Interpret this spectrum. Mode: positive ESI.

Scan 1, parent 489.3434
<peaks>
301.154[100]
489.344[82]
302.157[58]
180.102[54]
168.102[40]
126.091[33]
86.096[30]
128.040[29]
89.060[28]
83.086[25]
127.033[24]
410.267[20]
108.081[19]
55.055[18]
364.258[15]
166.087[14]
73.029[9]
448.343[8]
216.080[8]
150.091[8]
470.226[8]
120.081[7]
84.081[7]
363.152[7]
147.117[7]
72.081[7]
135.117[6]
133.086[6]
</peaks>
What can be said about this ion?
By mass alone: 166.087 C9H12NO2+, 147.117 C11H15+, 135.117 C10H15+, 120.081 C8H10N+, 108.081 C7H10N+, 89.060 C4H9O2+, 86.096 C5H12N+, 84.081 C5H10N+, 83.086 C6H11+, 73.029 C3H5O2+, 72.081 C4H10N+, 55.055 C4H7+. Possible markers: 89.060 (polyethylene glycol unit), 86.096 (leucine or isoleucine immonium). No formula scored well. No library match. Retention 2.7 min.

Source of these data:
Source given for the study: environmental samples
Mass spectrometer: Q Exactive
Preparation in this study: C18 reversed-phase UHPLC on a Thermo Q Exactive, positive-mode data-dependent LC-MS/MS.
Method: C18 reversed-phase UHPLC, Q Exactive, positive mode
Title: EMP 500 Metabolomics
